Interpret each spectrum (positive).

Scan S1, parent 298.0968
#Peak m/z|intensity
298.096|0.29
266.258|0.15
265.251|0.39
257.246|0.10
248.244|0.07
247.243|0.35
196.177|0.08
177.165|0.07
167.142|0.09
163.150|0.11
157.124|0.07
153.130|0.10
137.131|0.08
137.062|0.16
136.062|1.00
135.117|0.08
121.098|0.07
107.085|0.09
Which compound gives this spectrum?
Tentative composition C11H16N5O3S+. RT 1.8 min.

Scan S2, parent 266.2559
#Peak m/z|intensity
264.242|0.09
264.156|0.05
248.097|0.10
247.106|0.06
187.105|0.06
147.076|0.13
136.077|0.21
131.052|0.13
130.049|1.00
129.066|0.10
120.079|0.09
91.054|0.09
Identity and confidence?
Unassigned. RT 2.1 min.

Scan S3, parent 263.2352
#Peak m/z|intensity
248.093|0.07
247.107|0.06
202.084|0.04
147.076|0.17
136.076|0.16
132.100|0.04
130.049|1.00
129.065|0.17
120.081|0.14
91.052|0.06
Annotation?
Not annotated. RT 2.3 min.

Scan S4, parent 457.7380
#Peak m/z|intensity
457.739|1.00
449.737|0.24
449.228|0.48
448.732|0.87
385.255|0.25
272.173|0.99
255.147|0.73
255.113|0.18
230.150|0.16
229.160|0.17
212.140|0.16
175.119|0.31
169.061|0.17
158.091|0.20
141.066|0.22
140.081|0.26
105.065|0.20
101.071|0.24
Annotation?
By mass alone: 140.081 C6H10N3O+, 105.065 C3H9N2O2+, 101.071 C4H9N2O+. RT 2.8 min.

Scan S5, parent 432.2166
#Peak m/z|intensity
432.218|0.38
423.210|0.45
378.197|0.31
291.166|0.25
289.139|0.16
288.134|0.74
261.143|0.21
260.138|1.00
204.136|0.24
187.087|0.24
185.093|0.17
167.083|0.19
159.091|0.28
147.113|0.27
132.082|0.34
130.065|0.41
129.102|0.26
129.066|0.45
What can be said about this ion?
By mass alone: 159.091 C10H11N2+, 147.113 C6H15N2O2+, 132.082 C9H10N+, 130.065 C9H8N+. RT 3.0 min.

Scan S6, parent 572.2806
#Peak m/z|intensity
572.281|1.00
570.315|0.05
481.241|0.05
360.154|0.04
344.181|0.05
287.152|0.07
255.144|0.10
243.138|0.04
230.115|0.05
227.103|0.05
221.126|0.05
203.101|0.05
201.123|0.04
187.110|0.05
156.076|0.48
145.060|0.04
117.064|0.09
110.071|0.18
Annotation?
By mass alone: 156.076 C6H10N3O2+, 145.060 C5H9N2O3+, 110.071 C5H8N3+. RT 3.1 min.

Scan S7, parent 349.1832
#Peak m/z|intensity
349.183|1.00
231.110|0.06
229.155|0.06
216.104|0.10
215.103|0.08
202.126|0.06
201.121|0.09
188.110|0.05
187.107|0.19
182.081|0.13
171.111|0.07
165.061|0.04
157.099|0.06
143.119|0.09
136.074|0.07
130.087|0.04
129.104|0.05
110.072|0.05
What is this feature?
By mass alone: 143.119 C7H15N2O+. RT 3.1 min.

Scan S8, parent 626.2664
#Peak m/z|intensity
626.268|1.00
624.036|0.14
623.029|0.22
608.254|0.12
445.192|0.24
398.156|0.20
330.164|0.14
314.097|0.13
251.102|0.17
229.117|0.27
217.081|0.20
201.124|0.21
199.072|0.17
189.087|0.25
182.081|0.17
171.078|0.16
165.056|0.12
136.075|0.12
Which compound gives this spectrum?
Tentatively CC(C)CC(NC(=O)C(N)CC(=O)O)C(=O)NC(C(=O)NC(CC(=O)O)C(=O)NC(Cc1ccc(O)cc1)C(=O)O)C(C)O or a related isomer (C27H39N5O12, [M+H]+). Likely class: Polypeptides. Confidence 0.51. RT 3.2 min.
Structure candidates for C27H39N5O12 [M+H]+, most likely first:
- CC(C)CC(NC(=O)C(N)CC(=O)O)C(=O)NC(C(=O)NC(CC(=O)O)C(=O)NC(Cc1ccc(O)cc1)C(=O)O)C(C)O: 0.51
- other: 0.49
Fragment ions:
- 626.268 precursor
- 608.254 C27H38N5O11+ loss of H2O
- 445.192 C18H29N4O9+ loss of C9H11NO3
- 398.156 C17H24N3O8+
- 330.164 C14H24N3O6+
- 251.102 C12H15N2O4+
- 229.117 C10H17N2O4+
- 217.081 C8H13N2O5+
- 201.124 C9H17N2O3+
- 199.072 C8H11N2O4+
- 189.087 C7H13N2O4+
- 182.081 C9H12NO3+
- 165.056 C12H7N+•
- 136.075 C8H10NO+

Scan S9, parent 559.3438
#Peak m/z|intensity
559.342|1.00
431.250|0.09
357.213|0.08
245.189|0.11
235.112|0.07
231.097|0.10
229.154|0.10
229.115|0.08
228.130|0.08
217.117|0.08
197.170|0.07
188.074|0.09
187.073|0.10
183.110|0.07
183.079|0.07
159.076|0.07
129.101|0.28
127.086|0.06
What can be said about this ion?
By mass alone: 159.076 C6H11N2O3+. RT 3.2 min.

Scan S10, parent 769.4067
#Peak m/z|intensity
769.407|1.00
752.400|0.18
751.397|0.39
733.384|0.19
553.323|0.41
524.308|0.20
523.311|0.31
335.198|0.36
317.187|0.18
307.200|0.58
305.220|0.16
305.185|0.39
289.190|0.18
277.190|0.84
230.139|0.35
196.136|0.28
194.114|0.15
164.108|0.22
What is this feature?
Precursor loses H2O to 751.397, 2 H2O to 733.384. By mass alone: 164.108 C10H14NO+. RT 3.2 min.

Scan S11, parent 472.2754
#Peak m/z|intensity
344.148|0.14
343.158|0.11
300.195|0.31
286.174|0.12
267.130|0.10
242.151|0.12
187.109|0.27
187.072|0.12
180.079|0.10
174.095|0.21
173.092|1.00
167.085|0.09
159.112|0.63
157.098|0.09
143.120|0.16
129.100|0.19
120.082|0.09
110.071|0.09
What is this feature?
Tentative composition C20H42NO11+. This scan alone may not settle the call. Much of the strong signal is not assigned to this ion. RT 3.3 min.

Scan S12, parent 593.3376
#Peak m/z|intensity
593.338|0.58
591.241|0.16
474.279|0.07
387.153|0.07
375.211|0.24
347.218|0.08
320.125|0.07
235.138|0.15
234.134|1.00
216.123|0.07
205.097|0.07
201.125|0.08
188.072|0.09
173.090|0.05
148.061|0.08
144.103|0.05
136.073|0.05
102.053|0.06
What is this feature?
Tentative composition C26H49N4O11+. Confidence 0.59. RT 3.3 min.
Structure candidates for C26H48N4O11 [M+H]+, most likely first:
- CC(C)CC(NC(=O)C(CC(C)C)NC(=O)C(NCC(=O)C(O)C(O)C(O)CO)C(C)C)C(=O)NC(CO)C(=O)O (in silico): 0.12
- other: 0.88
Fragment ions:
- 593.338 precursor
- 375.211 C17H31N2O7+
- 347.218 C16H31N2O6+
- 234.134 C10H20NO5+
- 216.123 C10H18NO4+
- 205.097 C11H13N2O2+
- 148.061 C5H10NO4+

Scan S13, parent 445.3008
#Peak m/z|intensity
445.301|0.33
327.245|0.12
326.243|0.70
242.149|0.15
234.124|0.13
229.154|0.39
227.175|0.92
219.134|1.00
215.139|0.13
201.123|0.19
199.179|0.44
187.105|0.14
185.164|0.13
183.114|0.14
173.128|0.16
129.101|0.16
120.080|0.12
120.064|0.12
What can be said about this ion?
Ion C21H41N4O6+, likely [M+H]+ of C21H40N4O6; structure open. This scan alone may not settle the call. Confidence 0.92. RT 3.3 min.
Structure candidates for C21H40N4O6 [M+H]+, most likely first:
- CCC(C)C(NC(=O)C(N)CC(C)C)C(=O)NC(C(=O)NC(C(=O)O)C(C)O)C(C)C (in silico): 0.08
- CCC(C)C(N)C(=O)NC(CC(C)C)C(=O)NC(C(=O)NC(C(=O)O)C(C)O)C(C)C (in silico): 0.03
- CCC(C)C(N)C(=O)NC(C(=O)NC(C(=O)NC(C(=O)O)C(C)O)C(C)C)C(C)CC (in silico): 0.03
- other: 0.86
Fragment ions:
- 445.301 precursor
- 326.243 C17H32N3O3+ loss of C4H9NO3
- 242.149 C11H20N3O3+
- 234.124 C12H16N3O2+
- 229.154 C11H21N2O3+
- 227.175 C12H23N2O2+
- 219.134 C9H19N2O4+
- 215.139 C10H19N2O3+
- 201.123 C9H17N2O3+
- 185.164 C10H21N2O+
- 173.128 C8H17N2O2+
- 120.080 C8H10N+

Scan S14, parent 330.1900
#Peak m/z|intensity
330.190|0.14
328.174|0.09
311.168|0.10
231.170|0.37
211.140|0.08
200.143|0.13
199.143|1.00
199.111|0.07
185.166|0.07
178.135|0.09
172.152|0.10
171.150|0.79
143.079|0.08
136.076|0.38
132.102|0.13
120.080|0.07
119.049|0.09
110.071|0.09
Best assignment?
By mass alone: 171.150 C9H19N2O+, 132.102 C6H14NO2+, 120.080 C8H10N+, 110.071 C5H8N3+. RT 3.3 min.

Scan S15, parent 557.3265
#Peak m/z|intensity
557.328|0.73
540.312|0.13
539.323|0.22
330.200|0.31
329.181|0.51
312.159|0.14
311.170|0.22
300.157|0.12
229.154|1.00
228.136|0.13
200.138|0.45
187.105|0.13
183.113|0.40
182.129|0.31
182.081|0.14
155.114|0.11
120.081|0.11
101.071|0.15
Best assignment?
By mass alone: 120.081 C8H10N+, 101.071 C4H9N2O+. RT 3.4 min.

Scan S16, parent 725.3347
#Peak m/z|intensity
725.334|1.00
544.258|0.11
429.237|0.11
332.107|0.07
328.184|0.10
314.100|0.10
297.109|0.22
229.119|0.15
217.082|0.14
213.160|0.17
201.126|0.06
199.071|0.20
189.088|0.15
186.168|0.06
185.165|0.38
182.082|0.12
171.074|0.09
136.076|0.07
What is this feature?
Tentative composition C32H49N6O13+. Confidence 0.80. RT 3.4 min.
Structure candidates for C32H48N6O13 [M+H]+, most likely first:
- CC(C)CC(NC(=O)C(N)C(C)C)C(=O)NC(CC(=O)O)C(=O)NC(C(=O)NC(CC(=O)O)C(=O)NC(Cc1ccc(O)cc1)C(=O)O)C(C)O: 0.18
- CCC(C)C(NC(=O)C(N)C(C)C)C(=O)NC(CCC(=O)O)C(=O)NC(CO)C(=O)NC(CC(=O)O)C(=O)NC(Cc1ccc(O)cc1)C(=O)O (in silico): 0.05
- CC(C)CC(NC(=O)C(N)CO)C(=O)NC(CC(=O)O)C(=O)NC(CC(C)C)C(=O)NC(CC(=O)O)C(=O)NC(Cc1ccc(O)cc1)C(=O)O: 0.04
- CC(C)C(NC(=O)C(CC(=O)O)NC(=O)C(NC(=O)C(N)C(C)O)C(C)C)C(=O)NC(CCC(=O)O)C(=O)NC(Cc1ccc(O)cc1)C(=O)O: 0.04
- other: 0.69
Fragment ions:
- 725.334 precursor
- 328.184 C10H26N5O7+
- 213.160 C11H21N2O2+
- 199.071 C8H11N2O4+
- 185.165 C10H21N2O+
- 171.074 C5H9N5O2+•
- 136.076 C8H10NO+

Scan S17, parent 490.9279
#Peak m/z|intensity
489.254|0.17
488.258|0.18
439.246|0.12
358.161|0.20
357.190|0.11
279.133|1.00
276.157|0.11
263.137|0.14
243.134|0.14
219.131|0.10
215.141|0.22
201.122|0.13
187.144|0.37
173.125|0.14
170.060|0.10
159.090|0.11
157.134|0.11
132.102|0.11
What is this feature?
By mass alone: 157.134 C8H17N2O+, 132.102 C6H14NO2+. RT 3.4 min.

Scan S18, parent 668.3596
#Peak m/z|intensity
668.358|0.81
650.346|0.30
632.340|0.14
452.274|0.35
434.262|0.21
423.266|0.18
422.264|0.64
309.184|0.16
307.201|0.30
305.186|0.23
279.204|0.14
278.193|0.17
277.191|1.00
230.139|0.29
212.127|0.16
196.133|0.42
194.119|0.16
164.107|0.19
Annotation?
Precursor loses H2O to 650.346, 2 H2O to 632.340. RT 3.4 min.

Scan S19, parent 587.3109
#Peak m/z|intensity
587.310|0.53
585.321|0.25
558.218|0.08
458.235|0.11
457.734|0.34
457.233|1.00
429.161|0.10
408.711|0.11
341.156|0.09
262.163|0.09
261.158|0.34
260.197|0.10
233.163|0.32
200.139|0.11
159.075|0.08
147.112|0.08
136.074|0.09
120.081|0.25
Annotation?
By mass alone: 147.112 C6H15N2O2+, 120.081 C8H10N+. RT 3.4 min.

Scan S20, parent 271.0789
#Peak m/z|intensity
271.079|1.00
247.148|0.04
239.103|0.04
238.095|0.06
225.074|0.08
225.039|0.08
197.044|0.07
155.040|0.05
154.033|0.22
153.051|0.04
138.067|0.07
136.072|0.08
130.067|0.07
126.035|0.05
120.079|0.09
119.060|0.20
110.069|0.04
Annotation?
Precursor loses CH2O2 to 225.074. By mass alone: 119.060 C7H7N2+. RT 3.4 min.

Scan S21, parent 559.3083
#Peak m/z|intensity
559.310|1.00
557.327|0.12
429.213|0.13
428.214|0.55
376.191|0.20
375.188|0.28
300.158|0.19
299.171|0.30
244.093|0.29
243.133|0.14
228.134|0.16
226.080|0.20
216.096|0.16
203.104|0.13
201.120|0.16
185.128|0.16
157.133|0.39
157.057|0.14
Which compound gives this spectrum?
Tentative composition C24H43N6O9+. Confidence 0.52. RT 3.5 min.
Structure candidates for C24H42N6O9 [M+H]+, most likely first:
- CC(C)CC(N)C(=O)NC(CC(N)=O)C(=O)NC(CCC(=O)O)C(=O)NC(C)C(=O)NC(CC(C)C)C(=O)O: 0.15
- CC(C)CC(NC(=O)C(N)CCC(N)=O)C(=O)NC(CC(=O)O)C(=O)NC(CC(C)C)C(=O)NC(C)C(=O)O: 0.07
- other: 0.78
Fragment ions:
- 559.310 precursor
- 428.214 C18H30N5O7+ loss of C6H13NO2
- 375.188 C15H27N4O7+ loss of C9H16N2O2
- 244.093 C9H14N3O5+
- 243.133 C11H19N2O4+
- 228.134 C10H18N3O3+
- 216.096 C6H12N6O3+•
- 185.128 C9H17N2O2+
- 157.133 C8H17N2O+

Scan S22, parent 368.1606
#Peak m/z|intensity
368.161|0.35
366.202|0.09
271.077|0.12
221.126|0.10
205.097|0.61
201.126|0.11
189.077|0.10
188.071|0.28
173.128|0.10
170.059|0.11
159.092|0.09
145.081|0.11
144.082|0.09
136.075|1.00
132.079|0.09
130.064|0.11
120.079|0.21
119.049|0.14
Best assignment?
Tentatively YW dipeptide, NC(Cc1ccc(O)cc1)C(=O)NC(Cc1c[nH]c2ccccc12)C(=O)O or a related isomer (C20H21N3O4, [M+H]+). Confidence 0.70. RT 3.5 min.
Structure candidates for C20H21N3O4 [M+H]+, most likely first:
- YW dipeptide, NC(Cc1ccc(O)cc1)C(=O)NC(Cc1c[nH]c2ccccc12)C(=O)O: 0.70
- other: 0.30
Fragment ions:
- 368.161 precursor
- 271.077 C19H11O2+ loss of CH11N3O2
- 205.097 C11H13N2O2+ loss of C9H9NO2
- 201.126 C12H15N3+•
- 188.071 C11H10NO2+ loss of C9H12N2O2
- 159.092 C10H11N2+
- 136.075 C8H10NO+
- 119.049 C8H7O+

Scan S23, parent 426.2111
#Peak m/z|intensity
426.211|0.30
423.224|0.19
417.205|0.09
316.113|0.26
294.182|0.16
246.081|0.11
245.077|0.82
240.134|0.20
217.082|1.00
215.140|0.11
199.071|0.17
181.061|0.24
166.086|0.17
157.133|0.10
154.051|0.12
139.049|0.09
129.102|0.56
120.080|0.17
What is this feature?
By mass alone: 139.049 C6H7N2O2+. RT 3.5 min.

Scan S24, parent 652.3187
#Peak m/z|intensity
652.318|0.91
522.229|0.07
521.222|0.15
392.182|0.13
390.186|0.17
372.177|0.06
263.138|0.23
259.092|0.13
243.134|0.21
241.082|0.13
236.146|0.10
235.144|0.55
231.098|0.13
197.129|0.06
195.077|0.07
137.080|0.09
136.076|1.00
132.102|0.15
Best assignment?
Ion C30H46N5O11+, likely [M+H]+ of C30H45N5O11; structure open. Confidence 0.98. RT 3.5 min.
Structure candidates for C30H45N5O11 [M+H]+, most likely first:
- CC(C)CC(NC(=O)C(CCC(=O)O)NC(=O)C(CCC(=O)O)NC(=O)C(NC(=O)C(N)Cc1ccc(O)cc1)C(C)C)C(=O)O (in silico): 0.11
- CCC(C)C(NC(=O)C(CCC(=O)O)NC(=O)C(CCC(=O)O)NC(=O)C(NC(=O)C(N)Cc1ccc(O)cc1)C(C)C)C(=O)O (in silico): 0.04
- other: 0.85
Fragment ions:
- 652.318 precursor
- 521.222 C24H33N4O9+ loss of C6H13NO2
- 392.182 C19H26N3O6+
- 390.186 C16H28N3O8+
- 372.177 C16H26N3O7+
- 263.138 C14H19N2O3+
- 259.092 C10H15N2O6+
- 243.134 C11H19N2O4+
- 241.082 C10H13N2O5+
- 235.144 C13H19N2O2+
- 231.098 C9H15N2O5+
- 197.129 C10H17N2O2+
- 195.077 C9H11N2O3+
- 136.076 C8H10NO+
- 132.102 C6H14NO2+

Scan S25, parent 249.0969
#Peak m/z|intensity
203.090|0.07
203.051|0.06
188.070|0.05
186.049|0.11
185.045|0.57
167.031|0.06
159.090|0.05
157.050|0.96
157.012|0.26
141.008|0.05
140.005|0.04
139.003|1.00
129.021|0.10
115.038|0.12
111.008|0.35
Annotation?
Tentative composition C10H17O7+. This ion alone may not settle the call. Confidence 0.83. RT 3.5 min.
Fragment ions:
- 185.045 C8H9O5+ loss of C2H8O2
- 157.050 C7H9O4+ loss of C3H8O3
- 115.038 C5H7O3+ loss of C5H10O4
- 111.008 C5H3O3+ loss of C5H14O4

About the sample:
Organism: Homo sapiens
Instrument: maXis
Study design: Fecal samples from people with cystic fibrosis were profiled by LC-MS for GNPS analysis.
Material: feces
Clinical group: cystic fibrosis
Data set: CF Fecal study
Tags: cystic fibrosis, fecal
